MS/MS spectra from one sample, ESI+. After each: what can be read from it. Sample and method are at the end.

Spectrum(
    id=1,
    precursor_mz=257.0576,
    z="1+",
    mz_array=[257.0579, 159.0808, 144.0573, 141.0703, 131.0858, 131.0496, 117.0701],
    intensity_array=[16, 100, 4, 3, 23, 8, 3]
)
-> Formula candidates: C11H14O5P+ (95% of fragment height); C12H14ClO4+ (95% of fragment height). The first would be C11H13O5P as [M+H]+. Assuming C11H14O5P+: main product ions: 159.0808 C11H11O+, 131.0858 C10H11+, 131.0496 C9H7O+. Mass differences fit H3PO4 to 159.0808. tR 178 s.

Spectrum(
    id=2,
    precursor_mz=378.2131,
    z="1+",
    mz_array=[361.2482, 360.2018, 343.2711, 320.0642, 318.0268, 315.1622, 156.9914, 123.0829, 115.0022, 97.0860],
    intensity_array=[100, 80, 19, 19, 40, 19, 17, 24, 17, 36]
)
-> Tentative composition C17H32NO8+. This scan alone may not settle the call. Some main peaks are unassigned, so the spectrum may be mixed. tR 117 s.

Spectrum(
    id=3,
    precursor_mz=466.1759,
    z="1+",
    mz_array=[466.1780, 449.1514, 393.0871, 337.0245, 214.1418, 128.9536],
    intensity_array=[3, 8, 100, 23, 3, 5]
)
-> Formula candidates: C28H24N3O4+ (77% of fragment height). Assuming C28H24N3O4+: main product ions: 449.1514 C28H21N2O4+, 393.0871 C24H13N2O4+. tR 170 s.

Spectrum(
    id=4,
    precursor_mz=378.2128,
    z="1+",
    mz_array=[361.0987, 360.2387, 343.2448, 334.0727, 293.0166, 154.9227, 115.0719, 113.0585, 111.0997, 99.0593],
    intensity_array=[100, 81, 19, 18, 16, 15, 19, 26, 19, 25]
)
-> Tentative composition C17H32NO8+. This scan alone may not settle the call. Some main peaks are unassigned, so the spectrum may be mixed. tR 84 s.

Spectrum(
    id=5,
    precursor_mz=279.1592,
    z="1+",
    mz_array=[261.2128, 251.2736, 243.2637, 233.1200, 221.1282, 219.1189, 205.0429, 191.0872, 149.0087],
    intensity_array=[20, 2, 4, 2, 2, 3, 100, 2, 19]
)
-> Composition C16H23O4+; not identified further. This scan alone may not settle the call. Some main peaks are unassigned, so the spectrum may be mixed. tR 126 s.

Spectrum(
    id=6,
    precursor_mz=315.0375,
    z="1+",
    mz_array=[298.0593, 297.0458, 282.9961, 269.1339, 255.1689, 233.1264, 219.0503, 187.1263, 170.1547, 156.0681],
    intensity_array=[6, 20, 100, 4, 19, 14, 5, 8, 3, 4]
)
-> Tentative composition C7H18NaO8P2+. This scan alone may not settle the call. Some main peaks are unassigned, so the spectrum may be mixed. tR 157 s.

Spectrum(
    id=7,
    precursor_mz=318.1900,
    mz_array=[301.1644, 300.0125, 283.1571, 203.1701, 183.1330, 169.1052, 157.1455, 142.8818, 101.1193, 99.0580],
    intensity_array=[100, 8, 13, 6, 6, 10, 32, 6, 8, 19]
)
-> Composition C15H28NO6+; not identified further. This scan alone may not settle the call. tR 49 s.
Assigned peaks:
301.1644: C15H25O6+

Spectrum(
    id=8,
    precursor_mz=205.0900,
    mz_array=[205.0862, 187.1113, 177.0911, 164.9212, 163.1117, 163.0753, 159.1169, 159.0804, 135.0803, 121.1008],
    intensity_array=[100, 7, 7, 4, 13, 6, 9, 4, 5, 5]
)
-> Unknown. tR 59 s.

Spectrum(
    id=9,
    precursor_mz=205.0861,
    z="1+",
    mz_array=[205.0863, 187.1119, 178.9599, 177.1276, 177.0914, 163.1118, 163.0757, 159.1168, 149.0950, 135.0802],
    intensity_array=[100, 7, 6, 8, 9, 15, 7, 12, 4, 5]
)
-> Tentative composition C12H13O3+. This scan alone may not settle the call. tR 118 s.

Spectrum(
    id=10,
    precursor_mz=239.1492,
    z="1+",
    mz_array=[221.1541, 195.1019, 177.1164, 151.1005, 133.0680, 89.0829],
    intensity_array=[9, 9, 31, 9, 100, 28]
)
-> Composition C10H23O6+; not identified further. This scan alone may not settle the call. Some main peaks are unassigned, so the spectrum may be mixed. tR 146 s.

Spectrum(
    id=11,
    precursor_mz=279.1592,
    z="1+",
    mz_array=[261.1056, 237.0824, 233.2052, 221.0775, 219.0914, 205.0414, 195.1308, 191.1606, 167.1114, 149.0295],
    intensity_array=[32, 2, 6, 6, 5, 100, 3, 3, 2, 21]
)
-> Composition C16H23O4+; not identified further. This scan alone may not settle the call. Some main peaks are unassigned, so the spectrum may be mixed. tR 65 s.

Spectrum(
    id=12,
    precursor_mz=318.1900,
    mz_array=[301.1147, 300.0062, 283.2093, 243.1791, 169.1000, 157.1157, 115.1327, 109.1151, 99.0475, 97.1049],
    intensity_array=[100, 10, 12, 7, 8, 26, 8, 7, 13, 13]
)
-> Composition C15H28NO6+; not identified further. This scan alone may not settle the call. Some main peaks are unassigned, so the spectrum may be mixed. tR 23 s.

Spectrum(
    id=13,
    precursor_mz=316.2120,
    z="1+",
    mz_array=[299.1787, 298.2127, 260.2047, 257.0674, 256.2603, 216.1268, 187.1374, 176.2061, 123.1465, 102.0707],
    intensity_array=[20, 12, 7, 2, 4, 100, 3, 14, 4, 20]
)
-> Composition C16H30NO5+; not identified further. This scan alone may not settle the call. Some main peaks are unassigned, so the spectrum may be mixed. tR 189 s.

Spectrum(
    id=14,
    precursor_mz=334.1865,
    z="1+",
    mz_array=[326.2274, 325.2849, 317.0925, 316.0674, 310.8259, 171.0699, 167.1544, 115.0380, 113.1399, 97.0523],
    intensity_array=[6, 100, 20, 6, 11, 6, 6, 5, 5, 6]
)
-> Tentative composition C15H28NO7+. This scan alone may not settle the call. Some main peaks are unassigned, so the spectrum may be mixed. tR 128 s.

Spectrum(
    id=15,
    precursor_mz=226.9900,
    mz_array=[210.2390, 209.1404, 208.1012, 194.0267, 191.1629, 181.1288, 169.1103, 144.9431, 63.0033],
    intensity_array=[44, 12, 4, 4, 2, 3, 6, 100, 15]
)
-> Reads as inorganic or metal-containing ion. This scan alone may not settle the call. tR 165 s.

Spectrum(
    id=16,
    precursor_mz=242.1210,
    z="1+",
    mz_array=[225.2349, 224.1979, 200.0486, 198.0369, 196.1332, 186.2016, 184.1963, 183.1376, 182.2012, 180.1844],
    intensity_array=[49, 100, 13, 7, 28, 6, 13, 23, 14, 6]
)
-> Tentative composition C12H20NO2S+. This scan alone may not settle the call. Some main peaks are unassigned, so the spectrum may be mixed. tR 48 s.

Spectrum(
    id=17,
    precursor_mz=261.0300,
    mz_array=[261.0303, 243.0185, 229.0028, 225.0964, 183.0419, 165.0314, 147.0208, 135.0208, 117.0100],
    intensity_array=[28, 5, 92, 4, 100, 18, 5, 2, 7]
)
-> Reads as metal adduct ion. tR 146 s.

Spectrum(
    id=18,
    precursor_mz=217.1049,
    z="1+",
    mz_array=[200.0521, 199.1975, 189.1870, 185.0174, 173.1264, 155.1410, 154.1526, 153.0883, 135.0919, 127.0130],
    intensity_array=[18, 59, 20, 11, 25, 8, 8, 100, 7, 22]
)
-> Mass differences fit CH2O2 + H2O to 153.0883. Small ions: 135.0919 C8H11N2+. tR 151 s.

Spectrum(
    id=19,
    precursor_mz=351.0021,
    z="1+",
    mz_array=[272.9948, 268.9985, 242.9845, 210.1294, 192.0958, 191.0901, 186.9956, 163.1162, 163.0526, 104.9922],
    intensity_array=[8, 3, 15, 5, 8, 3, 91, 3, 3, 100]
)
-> Reads as salt cluster ion (C8H12O8Na5+). tR 153 s.

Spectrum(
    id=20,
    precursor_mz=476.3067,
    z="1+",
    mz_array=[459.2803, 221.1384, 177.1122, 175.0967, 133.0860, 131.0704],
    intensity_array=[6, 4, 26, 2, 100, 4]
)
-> [M+NH4]+ of C20H42O11, probably decaethylene glycol, OCCOCCOCCOCCOCCOCCOCCOCCOCCOCCO. Class: Organooxygen compounds. tR 148 s.
Assigned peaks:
133.0860: C6H13O3+ (piece *CCOCCOCCO)
177.1122: C8H17O4+ (piece *CCOCCOCCOCCO)
459.2803: C20H43O11+
Ranked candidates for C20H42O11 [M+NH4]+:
decaethylene glycol, OCCOCCOCCOCCOCCOCCOCCOCCOCCOCCO, p=0.87
something else, p=0.13

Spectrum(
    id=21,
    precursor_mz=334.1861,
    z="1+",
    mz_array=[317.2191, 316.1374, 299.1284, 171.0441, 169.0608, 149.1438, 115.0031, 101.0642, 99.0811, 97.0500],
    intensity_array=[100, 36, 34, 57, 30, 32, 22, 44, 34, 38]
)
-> Small ions: 169.0608 C7H9N2O3+, 115.0031 C4H3O4+, 99.0811 C6H11O+. tR 67 s.

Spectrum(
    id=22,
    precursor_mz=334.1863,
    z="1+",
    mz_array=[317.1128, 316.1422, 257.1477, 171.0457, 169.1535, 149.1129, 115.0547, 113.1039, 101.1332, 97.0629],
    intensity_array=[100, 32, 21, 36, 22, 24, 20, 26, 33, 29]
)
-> Small ions: 115.0547 C9H7+, 101.1332 C7H17+. tR 17 s.

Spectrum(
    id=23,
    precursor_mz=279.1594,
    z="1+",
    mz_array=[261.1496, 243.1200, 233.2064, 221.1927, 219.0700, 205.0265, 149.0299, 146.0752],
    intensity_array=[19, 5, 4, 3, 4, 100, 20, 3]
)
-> Composition C16H23O4+; not identified further. This scan alone may not settle the call. Some main peaks are unassigned, so the spectrum may be mixed. tR 202 s.

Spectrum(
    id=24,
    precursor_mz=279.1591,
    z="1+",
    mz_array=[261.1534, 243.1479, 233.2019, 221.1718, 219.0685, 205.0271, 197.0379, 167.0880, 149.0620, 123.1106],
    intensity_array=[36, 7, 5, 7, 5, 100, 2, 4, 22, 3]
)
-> Tentative composition C16H23O4+. Some main peaks are unassigned, so the spectrum may be mixed. tR 16 s.

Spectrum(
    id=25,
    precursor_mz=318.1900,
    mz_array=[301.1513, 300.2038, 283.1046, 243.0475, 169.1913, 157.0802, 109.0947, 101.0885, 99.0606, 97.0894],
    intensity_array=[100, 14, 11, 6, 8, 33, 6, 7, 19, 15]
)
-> Composition C15H28NO6+; not identified further. This scan alone may not settle the call. tR 73 s.

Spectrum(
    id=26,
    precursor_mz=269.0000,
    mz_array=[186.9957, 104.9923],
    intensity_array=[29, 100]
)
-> Reads as salt cluster ion (C6H9O6Na4+). This scan alone may not settle the call. tR 169 s.

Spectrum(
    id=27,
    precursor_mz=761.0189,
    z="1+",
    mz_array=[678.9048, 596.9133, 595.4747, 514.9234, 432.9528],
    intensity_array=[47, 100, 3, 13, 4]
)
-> Reads as salt cluster ion (C18H27O18Na10+). This scan alone may not settle the call. tR 160 s.

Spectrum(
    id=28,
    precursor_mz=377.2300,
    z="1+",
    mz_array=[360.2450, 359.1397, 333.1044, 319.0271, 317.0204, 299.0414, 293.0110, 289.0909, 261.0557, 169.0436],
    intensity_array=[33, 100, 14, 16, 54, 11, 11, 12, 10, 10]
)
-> Tentative composition C20H34NaO5+. This scan alone may not settle the call. Some main peaks are unassigned, so the spectrum may be mixed. tR 105 s.

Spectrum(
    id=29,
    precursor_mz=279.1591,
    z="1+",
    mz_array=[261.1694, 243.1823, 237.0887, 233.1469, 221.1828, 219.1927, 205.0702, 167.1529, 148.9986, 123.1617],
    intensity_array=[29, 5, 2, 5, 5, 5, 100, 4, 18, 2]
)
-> Composition C16H23O4+; not identified further. This scan alone may not settle the call. Some main peaks are unassigned, so the spectrum may be mixed. tR 89 s.

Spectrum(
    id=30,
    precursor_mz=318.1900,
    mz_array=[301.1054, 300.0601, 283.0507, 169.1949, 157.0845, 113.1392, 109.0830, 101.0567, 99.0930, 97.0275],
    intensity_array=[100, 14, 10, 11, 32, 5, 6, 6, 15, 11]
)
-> Composition C15H28NO6+; not identified further. This scan alone may not settle the call. Some main peaks are unassigned, so the spectrum may be mixed. tR 99 s.

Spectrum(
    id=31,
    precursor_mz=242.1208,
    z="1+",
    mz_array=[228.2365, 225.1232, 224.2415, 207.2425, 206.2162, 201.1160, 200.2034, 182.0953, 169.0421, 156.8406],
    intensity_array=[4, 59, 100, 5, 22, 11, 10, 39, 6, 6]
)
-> Tentative composition C12H20NO2S+. This scan alone may not settle the call. Some main peaks are unassigned, so the spectrum may be mixed. tR 25 s.

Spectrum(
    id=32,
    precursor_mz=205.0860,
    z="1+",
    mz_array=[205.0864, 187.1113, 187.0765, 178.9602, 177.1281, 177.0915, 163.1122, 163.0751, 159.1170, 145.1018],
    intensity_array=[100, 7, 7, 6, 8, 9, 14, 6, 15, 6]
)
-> Tentative composition C12H13O3+. This scan alone may not settle the call. tR 86 s.

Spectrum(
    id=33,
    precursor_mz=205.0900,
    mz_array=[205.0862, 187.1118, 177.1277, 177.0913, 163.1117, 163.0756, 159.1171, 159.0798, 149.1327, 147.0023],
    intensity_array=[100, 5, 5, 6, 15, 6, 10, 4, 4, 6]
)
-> No confident match or formula. tR 108 s.

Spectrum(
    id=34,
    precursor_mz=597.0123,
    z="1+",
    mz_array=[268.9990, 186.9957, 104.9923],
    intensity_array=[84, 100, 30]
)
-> Reads as salt cluster ion (C14H21O14Na8+). tR 157 s.

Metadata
Source: Homo sapiens
Acquired on: LTQ Velos ETD
Run details: material: cerebrospinal fluid; clinical group: reference population, no known metabolic disease; method: LC-MS/MS lipidomics, positive mode
Dataset: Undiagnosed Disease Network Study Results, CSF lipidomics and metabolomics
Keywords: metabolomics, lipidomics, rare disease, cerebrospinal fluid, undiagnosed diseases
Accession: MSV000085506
